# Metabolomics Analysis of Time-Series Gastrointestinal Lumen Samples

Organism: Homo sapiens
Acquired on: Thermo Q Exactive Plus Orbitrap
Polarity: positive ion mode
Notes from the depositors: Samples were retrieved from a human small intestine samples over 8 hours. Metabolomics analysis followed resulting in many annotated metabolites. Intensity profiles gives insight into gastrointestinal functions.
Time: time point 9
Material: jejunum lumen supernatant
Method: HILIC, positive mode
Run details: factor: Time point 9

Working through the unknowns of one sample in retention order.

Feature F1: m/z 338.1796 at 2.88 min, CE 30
57.070(67.76)[C4H9+]  69.070(76.88)[C5H9+]  71.086(57.45)[C5H11+]  81.070(46.08)[C6H9+]  83.086(100.00)[C6H11+]  95.086(57.83)[C7H11+]  97.102(97.26)[C7H13+]  109.101(37.45)[C8H13+]  111.117(37.38)[C8H15+]  114.092(32.22)[C6H12NO+]  121.101(34.66)[C9H13+]  135.117(43.42)[C10H15+]  303.305(60.76)  321.316(95.13)
ID: Ion formula probably C18H28NO3S+. This spectrum alone may not be enough to confirm it. The spectrum may be mixed.

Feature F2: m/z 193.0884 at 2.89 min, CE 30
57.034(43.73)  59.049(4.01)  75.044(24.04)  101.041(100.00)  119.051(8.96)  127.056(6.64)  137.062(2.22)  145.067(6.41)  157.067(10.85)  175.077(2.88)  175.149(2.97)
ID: Mass differences fit 2 H2O to 157.067. Small ions: 75.044 C3H7O2+, 57.034 C3H5O+.

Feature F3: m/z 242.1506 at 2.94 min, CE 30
56.906(2.87)  74.092(2.88)  84.045(25.46)[C4H6NO+]  86.097(47.09)[C5H12N+]  129.066(14.93)[C5H9N2O2+]  162.055(6.01)  167.915(3.09)  197.129(100.00)[C10H17N2O2+ (CH3NO lost)]  197.150(3.89)  222.997(3.00)  225.089(3.58)  225.124(19.45)[C11H17N2O3+ (NH3 lost)]
ID: Tentatively CC(C)CC1NC(=O)C(CCC(N)=O)NC1=O or a related isomer (C11H19N3O3, [M+H]+). Class: Carboxylic acids and derivatives.
Possible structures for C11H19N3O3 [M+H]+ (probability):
- CC(C)CC1NC(=O)C(CCC(N)=O)NC1=O, p=62%
- 3-(5-butan-2-yl-3,6-dioxopiperazin-2-yl)propanamide, CCC(C)C1NC(=O)C(CCC(N)=O)NC1=O (in silico), p=3%
- not listed, p=35%

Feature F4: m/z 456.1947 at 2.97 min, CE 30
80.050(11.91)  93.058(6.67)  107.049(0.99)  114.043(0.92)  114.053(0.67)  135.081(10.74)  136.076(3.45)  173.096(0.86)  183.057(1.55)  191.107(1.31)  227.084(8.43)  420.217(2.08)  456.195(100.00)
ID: Mass differences fit HCl to 420.217. Small ions: 136.076 C8H10NO+, 135.081 C9H11O+, 107.049 C7H7O+, 80.050 C5H6N+. Tentative formulas, best first: C26H31ClNO4+ (score 0.35, explains 92%).

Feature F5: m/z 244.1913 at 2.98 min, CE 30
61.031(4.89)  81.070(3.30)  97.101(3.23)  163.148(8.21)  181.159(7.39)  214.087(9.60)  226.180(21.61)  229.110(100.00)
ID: Ion formula probably C13H26NO3+. The spectrum may be mixed.

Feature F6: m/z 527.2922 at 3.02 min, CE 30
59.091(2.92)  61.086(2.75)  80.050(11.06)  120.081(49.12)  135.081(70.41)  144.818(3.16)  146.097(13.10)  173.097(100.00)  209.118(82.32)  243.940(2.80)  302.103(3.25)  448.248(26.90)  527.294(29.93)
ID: Tentative formulas, best first: C33H39N2O4+ (score 0.79, explains 84%). Top candidate: [M+H]+ of C33H38N2O4. Under C33H39N2O4+: assigned ions: 448.248 C28H34NO4+, 209.118 C12H17O3+, 173.097 C12H13O+, 146.097 C10H12N+, 135.081 C9H11O+, 120.081 C8H10N+, 80.050 C5H6N+.

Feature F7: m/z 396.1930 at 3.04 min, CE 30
55.190(4.49)  69.884(4.83)  147.045(100.00)[C9H7O2+]  212.525(4.80)
ID: Ion formula C22H26N3O4+; adduct and structure open. This scan alone may not settle the call.

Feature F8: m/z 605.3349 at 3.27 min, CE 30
357.182(100.00)[C20H25N2O4+]  480.250(6.15)[C27H34N3O5+]  481.260(3.40)  605.335(38.18)[C34H45N4O6+ precursor]
ID: Likely formula C34H44N4O6 ([M+H]+, ion C34H45N4O6+). Class: Tetrapyrroles and derivatives.

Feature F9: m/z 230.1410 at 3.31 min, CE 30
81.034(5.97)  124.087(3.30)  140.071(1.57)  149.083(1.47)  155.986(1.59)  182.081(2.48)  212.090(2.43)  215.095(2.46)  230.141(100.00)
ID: Ion formula probably C12H16N5+. This scan alone may not settle the call.

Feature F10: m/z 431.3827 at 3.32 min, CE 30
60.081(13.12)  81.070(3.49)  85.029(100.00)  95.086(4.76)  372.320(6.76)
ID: Small ions: 85.029 C4H5O2+, 60.081 C3H10N+.

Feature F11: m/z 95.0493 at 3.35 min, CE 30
62.981(15.36)  67.054(66.02)[C5H7+ (CO lost)]  95.049(100.00)[C6H7O+ precursor]
ID: Ion formula C6H7O+; adduct and structure open. This scan alone may not settle the call.

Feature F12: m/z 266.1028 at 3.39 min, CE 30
163.075(4.53)[C10H11O2+]  191.071(100.00)[C11H11O3+ (C2H5NO2 lost)]  266.105(2.04)[C13H16NO5+ precursor]
ID: Ion formula probably C13H16NO5+.

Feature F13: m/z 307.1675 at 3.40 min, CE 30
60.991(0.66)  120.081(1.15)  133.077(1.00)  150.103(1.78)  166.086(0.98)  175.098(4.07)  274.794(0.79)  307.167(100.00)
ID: Tentative formulas, best first: C17H19N6+ (score 0.81, explains 67%). Top candidate: [M+H]+ of C17H18N6. Under C17H19N6+: assigned ions: 175.098 C9H11N4+, 150.103 C8H12N3+, 133.077 C8H9N2+, 120.081 C8H10N+.

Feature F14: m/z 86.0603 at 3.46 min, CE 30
68.050(5.50)[C4H6N+ (H2O lost)]  69.057(5.32)  86.060(100.00)[C4H8NO+ precursor]
ID: Likely formula C4H7NO ([M+H]+, ion C4H8NO+). This scan alone may not settle the call.
Possible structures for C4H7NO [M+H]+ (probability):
- cyclopropanecarboxamide, NC(=O)C1CC1, p=10%
- not listed, p=90%

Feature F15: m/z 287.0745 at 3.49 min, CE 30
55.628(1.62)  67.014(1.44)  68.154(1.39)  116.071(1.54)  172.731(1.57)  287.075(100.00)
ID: Ion formula C10H16NaO8+; adduct and structure open. Another ion of the same compound would help confirm this.

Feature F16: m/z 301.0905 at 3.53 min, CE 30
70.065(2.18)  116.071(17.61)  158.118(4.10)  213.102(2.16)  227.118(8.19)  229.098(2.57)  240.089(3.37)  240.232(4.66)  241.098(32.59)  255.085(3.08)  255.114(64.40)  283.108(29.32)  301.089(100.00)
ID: Ion formula C11H18NaO8+; adduct and structure open. Another ion of the same compound would help confirm this. Much of the strong signal is not assigned to this ion.

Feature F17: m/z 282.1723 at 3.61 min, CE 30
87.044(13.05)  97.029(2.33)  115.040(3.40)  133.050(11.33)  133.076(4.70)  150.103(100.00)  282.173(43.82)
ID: Small ions: 150.103 C8H12N3+. Tentative formulas, best first: C16H20N5+ (score 0.20, explains 41%). The spectrum may be mixed.

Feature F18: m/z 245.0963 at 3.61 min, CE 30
125.072(2.50)  181.098(100.00)[C9H13N2O2+ (CH4OS lost)]  245.096(10.02)[C10H17N2O3S+ precursor]
ID: Ion formula probably C10H17N2O3S+. Class: Carboxylic acids and derivatives.

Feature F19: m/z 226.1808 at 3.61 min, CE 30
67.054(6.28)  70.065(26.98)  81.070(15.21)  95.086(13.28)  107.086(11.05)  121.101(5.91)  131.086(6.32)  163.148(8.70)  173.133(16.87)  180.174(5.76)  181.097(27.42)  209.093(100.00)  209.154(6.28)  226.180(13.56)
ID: Ion formula C13H24NO2+; adduct and structure open. This scan alone may not settle the call.

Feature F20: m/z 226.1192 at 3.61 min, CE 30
67.054(6.63)[C5H7+]  70.065(26.76)[C4H8N+]  81.070(17.19)[C6H9+]  93.070(7.24)[C7H9+]  95.086(13.67)[C7H11+]  107.086(10.80)[C8H11+]  131.086(7.17)  163.148(7.14)  173.133(18.07)  180.176(4.77)  181.098(25.51)[C9H13N2O2+ (CH3NO lost)]  191.144(6.26)  209.093(100.00)[C10H13N2O3+ (NH3 lost)]  209.154(6.10)
ID: Likely formula C10H15N3O3 ([M+H]+, ion C10H16N3O3+). Class: Carboxylic acids and derivatives. The spectrum may be mixed.
Possible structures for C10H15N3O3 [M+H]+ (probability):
- 5-oxo-N-(pyrrolidine-2-carbonyl)pyrrolidine-2-carboxamide, O=C1CCC(C(=O)NC(=O)C2CCCN2)N1, p=9%
- NC(=O)C1CCCN1C(=O)C1CCC(=O)N1, p=5%
- NC(=O)CCC1NC(=O)C2CCCN2C1=O (in silico), p=4%
- not listed, p=82%

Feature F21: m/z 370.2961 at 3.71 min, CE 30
60.081(13.35)[C3H10N+]  69.070(2.01)  85.029(100.00)[C4H5O2+]  191.180(3.37)  197.785(5.08)  209.190(4.02)[C14H25O+]  311.222(6.98)[C18H31O4+ (C3H9N lost)]  370.296(76.95)[C21H40NO4+ precursor]
ID: Likely formula C21H40NO4 ([M]+, ion C21H40NO4+). Class: Fatty Acyls.

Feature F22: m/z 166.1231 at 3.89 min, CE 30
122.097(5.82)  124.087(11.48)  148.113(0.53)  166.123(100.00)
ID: Ion formula probably C10H16NO+.

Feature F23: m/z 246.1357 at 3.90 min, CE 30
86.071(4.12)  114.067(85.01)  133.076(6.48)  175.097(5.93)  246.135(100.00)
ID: Tentative formulas, best first: C12H16N5O+ (score 0.63, explains 82%). Under C12H16N5O+: fragment formulas: 175.097 C9H11N4+, 133.076 C8H9N2+, 114.067 C4H8N3O+, 86.071 C3H8N3+.

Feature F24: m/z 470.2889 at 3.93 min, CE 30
395.256(1.35)[C24H36NaO3+ (C2H5NO2 lost)]  413.268(0.69)  470.289(100.00)[C26H41NNaO5+ precursor]
ID: Likely formula C26H41NO5 ([M+Na]+, ion C26H41NNaO5+). Class: Steroids and steroid derivatives.
Possible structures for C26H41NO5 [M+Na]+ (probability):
- CC(CCC(=O)NCC(=O)O)C1CCC2C3CCC4CC(=O)CCC4(C)C3CC(O)C12C (in silico), p=12%
- CC(CCC(=O)NCC(=O)O)C1CCC2C3C(O)CC4CC(=O)CCC4(C)C3CCC12C (in silico), p=3%
- not listed, p=85%

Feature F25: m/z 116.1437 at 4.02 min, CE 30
55.751(9.06)  74.097(99.27)[C4H12N+ (C3H6 lost)]  95.146(7.64)  113.767(8.28)  116.144(100.00)[C7H18N+ precursor]
ID: Likely formula C7H17N ([M+H]+, ion C7H18N+). Class: Organonitrogen compounds. This scan alone may not settle the call.
Possible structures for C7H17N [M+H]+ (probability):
- N,N-diethylpropan-2-amine, CCN(CC)C(C)C, p=9%
- CCCN(CC)CC, p=6%
- not listed, p=85%

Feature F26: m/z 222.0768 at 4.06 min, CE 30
86.992(0.83)  96.045(5.29)[C5H6NO+]  126.985(0.78)  194.081(3.98)[C10H12NO3+ (CO lost)]  204.140(1.04)  222.077(100.00)[C11H12NO4+ precursor]
ID: Ion formula probably C11H12NO4+.

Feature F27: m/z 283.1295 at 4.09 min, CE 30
85.029(26.32)[C4H5O2+]  89.060(38.31)[C4H9O2+]  122.010(16.66)  142.050(100.00)[C6H8NO3+]  199.960(60.89)  238.072(95.36)[C11H12NO5+ (C2H7N lost)]
ID: Ion formula C13H19N2O5+; adduct and structure open. This scan alone may not settle the call.

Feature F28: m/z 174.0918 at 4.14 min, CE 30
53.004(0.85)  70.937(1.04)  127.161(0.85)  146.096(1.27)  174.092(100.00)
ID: Ion formula probably C11H12NO+. This scan alone may not settle the call.

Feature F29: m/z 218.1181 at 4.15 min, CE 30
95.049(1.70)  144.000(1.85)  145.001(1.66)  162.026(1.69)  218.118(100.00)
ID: Ion formula probably C13H16NO2+. This scan alone may not settle the call.
